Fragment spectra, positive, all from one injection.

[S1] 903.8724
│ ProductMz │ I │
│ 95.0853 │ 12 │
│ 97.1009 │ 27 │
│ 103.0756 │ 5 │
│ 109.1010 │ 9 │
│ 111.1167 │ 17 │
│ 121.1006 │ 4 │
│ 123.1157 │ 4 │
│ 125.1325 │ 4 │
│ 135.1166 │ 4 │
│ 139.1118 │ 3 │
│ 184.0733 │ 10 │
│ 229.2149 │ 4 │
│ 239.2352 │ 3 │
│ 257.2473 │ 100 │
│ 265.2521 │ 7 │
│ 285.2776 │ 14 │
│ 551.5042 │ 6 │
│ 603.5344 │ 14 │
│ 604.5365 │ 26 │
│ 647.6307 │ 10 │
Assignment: Tentative composition C59H115O5+. tR 74.1 min.

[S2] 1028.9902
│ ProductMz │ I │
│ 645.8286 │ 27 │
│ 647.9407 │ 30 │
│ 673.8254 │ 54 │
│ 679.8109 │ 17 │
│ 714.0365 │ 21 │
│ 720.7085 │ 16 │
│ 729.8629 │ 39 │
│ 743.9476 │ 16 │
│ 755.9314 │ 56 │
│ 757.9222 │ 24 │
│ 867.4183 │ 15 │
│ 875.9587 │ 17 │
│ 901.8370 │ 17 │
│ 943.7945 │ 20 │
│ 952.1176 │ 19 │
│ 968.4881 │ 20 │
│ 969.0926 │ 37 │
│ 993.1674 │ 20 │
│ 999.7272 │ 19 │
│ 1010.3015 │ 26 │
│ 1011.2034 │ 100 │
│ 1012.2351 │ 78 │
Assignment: Tentative composition C67H130NO5+. A better scan would help confirm this. tR 75.0 min.

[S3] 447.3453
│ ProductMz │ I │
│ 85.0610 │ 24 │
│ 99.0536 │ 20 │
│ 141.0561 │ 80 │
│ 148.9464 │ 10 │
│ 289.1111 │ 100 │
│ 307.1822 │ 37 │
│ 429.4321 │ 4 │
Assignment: Tentative composition C28H47O4+. A better scan would help confirm this. Some main peaks are unassigned, so the spectrum may be mixed. tR 74.3 min.

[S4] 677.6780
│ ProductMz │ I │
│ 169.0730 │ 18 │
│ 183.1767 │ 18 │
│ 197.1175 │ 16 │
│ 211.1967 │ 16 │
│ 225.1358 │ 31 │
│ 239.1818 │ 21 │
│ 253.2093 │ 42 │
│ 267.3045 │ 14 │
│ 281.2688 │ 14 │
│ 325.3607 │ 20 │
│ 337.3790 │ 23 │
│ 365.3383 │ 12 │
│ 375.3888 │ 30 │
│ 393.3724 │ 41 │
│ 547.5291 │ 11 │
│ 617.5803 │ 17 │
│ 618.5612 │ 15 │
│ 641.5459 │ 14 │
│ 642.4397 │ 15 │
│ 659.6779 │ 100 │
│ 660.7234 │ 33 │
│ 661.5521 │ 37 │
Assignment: Tentative composition C45H89O3+. A better scan would help confirm this. tR 75.3 min.

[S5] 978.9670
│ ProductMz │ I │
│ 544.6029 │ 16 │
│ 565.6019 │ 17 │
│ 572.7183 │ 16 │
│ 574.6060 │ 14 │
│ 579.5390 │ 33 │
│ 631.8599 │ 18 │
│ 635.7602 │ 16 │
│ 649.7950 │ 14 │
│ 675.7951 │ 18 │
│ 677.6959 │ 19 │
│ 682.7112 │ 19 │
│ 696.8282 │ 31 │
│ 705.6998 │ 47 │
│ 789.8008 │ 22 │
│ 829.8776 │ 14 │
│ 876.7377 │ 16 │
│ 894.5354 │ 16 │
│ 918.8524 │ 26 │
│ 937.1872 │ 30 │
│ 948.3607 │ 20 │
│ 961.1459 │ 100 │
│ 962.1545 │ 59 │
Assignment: Tentative composition C63H126NO5+. What was isolated is the M+2 isotope of that ion. tR 75.2 min.

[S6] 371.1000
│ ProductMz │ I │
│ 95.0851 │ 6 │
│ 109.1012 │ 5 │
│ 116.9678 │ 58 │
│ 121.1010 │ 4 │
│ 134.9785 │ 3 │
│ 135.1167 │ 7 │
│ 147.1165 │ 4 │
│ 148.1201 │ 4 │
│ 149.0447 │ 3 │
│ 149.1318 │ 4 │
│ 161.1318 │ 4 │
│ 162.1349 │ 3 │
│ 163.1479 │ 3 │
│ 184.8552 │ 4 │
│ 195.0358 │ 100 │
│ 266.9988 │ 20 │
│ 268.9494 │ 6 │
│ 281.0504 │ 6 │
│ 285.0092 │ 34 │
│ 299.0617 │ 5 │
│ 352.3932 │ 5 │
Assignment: By mass alone: 135.1167 C10H15+, 109.1012 C8H13+, 95.0851 C7H11+. No formula scored well. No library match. tR 74.5 min.

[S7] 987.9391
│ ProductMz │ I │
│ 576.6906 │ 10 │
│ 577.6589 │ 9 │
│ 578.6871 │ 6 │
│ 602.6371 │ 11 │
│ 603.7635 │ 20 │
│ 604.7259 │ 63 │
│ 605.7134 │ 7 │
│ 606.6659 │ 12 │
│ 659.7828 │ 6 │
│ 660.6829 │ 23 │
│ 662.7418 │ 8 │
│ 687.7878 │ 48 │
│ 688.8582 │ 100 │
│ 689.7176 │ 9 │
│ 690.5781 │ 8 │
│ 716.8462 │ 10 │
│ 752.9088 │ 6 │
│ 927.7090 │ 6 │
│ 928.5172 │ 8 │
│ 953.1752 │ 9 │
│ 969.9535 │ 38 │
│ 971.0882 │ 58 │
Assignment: Tentative composition C63H123N2O5+. Another ion of the same compound would help confirm this. tR 74.1 min.

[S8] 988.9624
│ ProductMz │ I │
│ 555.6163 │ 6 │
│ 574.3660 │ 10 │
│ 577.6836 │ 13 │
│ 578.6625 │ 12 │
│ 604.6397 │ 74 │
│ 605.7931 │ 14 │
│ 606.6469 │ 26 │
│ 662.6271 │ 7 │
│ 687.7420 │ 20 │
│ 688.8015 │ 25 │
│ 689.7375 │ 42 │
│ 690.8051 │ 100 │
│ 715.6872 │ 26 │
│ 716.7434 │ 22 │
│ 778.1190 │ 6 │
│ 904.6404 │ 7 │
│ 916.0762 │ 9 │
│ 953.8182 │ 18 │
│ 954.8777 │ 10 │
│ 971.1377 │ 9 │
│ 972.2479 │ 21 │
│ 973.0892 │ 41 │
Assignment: Tentative composition C64H126NO5+. A better scan would help confirm this. tR 74.9 min.

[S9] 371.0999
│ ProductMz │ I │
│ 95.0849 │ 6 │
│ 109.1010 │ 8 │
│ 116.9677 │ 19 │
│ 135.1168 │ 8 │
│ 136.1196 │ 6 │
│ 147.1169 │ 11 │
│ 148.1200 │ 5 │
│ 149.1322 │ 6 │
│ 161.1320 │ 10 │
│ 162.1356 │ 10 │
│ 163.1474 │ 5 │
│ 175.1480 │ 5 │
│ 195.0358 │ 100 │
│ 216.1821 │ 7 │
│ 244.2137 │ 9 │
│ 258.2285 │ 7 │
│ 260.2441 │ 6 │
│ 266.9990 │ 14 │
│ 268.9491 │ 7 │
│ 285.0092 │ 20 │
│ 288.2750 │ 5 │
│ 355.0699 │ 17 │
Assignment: By mass alone: 161.1320 C12H17+, 147.1169 C11H15+, 135.1168 C10H15+. No formula scored well. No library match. tR 75.5 min.

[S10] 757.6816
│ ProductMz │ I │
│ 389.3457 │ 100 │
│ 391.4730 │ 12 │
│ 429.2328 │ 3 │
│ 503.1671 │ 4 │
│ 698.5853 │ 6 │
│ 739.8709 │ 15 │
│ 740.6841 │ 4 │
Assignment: Tentative composition C51H90NaO2+. Another ion of the same compound would help confirm this. Some main peaks are unassigned, so the spectrum may be mixed. tR 75.6 min.

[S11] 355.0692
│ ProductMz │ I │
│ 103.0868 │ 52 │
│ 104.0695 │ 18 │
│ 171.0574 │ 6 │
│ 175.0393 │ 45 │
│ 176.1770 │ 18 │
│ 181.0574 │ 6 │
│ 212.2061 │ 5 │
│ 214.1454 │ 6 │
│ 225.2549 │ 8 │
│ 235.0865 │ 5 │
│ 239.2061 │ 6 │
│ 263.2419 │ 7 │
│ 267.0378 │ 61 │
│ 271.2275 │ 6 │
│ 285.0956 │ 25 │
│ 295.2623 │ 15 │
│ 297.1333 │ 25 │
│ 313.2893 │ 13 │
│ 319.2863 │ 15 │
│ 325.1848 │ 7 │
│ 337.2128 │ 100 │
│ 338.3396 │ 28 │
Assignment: Likely siloxane background ion. A better scan would help confirm this. tR 74.9 min.

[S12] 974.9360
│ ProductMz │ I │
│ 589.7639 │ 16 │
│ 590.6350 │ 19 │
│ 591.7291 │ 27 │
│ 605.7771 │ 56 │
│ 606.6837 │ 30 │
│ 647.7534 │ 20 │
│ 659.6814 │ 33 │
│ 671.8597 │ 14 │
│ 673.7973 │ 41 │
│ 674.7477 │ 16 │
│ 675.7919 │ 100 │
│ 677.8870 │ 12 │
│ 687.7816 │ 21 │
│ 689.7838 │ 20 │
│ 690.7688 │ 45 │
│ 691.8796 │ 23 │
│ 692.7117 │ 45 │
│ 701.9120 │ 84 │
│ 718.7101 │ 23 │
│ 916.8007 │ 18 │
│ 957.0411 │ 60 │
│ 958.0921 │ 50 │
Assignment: Tentative composition C63H122NO5+. What was isolated is the M+2 isotope of that ion. tR 74.1 min.

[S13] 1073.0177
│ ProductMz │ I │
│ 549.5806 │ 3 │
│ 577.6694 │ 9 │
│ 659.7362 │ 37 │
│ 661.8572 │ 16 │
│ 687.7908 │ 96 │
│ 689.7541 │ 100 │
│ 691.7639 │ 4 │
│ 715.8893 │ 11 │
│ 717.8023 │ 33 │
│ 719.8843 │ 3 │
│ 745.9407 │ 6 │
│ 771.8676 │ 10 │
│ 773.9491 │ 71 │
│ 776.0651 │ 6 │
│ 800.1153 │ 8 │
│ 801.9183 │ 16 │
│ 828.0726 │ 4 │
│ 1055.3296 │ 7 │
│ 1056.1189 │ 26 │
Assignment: Assigned ions: 771.8676 C55H111+, 689.7541 C48H97O+. Tentative composition C69H134NO6+. tR 75.3 min.

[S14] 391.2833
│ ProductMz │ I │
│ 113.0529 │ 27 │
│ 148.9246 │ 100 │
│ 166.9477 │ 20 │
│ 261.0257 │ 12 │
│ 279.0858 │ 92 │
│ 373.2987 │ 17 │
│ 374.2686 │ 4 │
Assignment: Tentative composition C24H39O4+. A better scan would help confirm this. Some main peaks are unassigned, so the spectrum may be mixed. tR 75.5 min.

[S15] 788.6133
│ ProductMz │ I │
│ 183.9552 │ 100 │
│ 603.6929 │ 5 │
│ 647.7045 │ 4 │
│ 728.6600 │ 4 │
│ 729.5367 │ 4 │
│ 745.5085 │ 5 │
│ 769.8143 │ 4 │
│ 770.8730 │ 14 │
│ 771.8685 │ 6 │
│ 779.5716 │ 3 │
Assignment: Tentative composition C44H87NO8P+. tR 76.3 min.

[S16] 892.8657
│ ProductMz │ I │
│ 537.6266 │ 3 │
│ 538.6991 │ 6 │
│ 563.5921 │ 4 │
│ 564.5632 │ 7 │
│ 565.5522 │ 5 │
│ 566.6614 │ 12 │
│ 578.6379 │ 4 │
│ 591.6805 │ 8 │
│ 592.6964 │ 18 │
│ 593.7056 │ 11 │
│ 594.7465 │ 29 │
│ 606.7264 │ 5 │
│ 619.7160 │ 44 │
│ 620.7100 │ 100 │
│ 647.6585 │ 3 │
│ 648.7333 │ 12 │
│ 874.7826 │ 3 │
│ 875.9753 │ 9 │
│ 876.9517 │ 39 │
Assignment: Tentative composition C57H114NO5+. A better scan would help confirm this. tR 73.5 min.

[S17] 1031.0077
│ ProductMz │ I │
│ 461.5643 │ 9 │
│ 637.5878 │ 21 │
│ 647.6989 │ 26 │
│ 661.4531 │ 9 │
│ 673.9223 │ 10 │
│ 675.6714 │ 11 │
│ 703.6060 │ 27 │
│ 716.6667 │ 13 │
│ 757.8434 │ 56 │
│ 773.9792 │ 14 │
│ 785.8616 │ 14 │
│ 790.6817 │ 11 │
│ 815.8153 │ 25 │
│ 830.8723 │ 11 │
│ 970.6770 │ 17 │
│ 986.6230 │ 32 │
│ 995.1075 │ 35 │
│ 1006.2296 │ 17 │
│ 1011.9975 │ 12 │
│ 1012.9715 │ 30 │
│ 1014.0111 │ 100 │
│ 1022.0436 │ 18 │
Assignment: Tentative composition C67H132NO5+. tR 75.7 min.

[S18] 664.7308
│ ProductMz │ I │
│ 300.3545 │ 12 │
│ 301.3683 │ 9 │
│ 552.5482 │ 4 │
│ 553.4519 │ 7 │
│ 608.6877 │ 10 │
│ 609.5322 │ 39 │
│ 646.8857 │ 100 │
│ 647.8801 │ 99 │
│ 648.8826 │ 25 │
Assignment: Likely inorganic or metal-containing ion. tR 74.7 min.

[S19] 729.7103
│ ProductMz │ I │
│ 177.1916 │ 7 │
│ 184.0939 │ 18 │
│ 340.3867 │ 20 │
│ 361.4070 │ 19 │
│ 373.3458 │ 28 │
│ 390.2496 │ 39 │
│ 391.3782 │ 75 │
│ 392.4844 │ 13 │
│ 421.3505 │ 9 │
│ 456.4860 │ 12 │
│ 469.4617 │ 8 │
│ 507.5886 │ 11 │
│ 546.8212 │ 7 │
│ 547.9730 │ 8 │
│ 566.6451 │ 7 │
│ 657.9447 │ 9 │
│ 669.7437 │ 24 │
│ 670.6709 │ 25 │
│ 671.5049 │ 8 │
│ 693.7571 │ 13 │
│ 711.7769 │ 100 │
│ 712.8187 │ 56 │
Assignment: Tentative composition C49H93O3+. A better scan would help confirm this. Some main peaks are unassigned, so the spectrum may be mixed. tR 75.2 min.

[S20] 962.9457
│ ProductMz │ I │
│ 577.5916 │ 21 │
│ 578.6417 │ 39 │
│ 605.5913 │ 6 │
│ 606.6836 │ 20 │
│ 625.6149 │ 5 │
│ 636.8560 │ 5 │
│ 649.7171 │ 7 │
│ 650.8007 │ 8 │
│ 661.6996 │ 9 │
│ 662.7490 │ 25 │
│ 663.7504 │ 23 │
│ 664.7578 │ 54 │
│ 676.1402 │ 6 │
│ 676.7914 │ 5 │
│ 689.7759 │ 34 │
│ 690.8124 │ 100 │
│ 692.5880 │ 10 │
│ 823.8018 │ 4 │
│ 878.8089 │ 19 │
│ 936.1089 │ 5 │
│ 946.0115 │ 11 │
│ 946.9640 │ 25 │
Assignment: Tentative composition C62H124NO5+. A better scan would help confirm this. tR 75.0 min.

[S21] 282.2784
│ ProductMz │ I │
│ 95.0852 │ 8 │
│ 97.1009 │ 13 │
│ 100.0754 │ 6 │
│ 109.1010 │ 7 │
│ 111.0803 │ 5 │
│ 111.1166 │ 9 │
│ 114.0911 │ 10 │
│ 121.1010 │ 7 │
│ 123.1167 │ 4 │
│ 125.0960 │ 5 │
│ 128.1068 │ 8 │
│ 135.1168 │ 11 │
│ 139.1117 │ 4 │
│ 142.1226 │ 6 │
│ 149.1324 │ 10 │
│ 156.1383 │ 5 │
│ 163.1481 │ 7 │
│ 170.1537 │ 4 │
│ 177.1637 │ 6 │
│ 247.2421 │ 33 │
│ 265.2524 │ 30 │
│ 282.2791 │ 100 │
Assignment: Mass differences fit NH3 to 265.2524, H2O + NH3 to 247.2421. Tentatively the lipid FA 18:1 amide (C18H35NO, [M+H]+). tR 75.7 min.

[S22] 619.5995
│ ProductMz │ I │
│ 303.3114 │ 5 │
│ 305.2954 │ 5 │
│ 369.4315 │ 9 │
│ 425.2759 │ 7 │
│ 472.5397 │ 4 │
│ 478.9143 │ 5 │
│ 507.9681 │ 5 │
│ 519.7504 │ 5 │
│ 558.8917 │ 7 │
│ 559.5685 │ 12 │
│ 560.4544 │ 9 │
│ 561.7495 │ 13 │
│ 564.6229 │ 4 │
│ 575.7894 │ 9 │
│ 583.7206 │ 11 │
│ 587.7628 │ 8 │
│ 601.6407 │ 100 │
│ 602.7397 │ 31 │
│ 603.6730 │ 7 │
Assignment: Likely inorganic or metal-containing ion. tR 74.2 min.

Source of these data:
Species: Homo sapiens
Acquired on: LTQ Orbitrap Velos
Material: Calu-3 2B4 cells
Time: 3 hours
Treatment: icMERS-CoV infection
Method: lipidomics, positive mode
Study: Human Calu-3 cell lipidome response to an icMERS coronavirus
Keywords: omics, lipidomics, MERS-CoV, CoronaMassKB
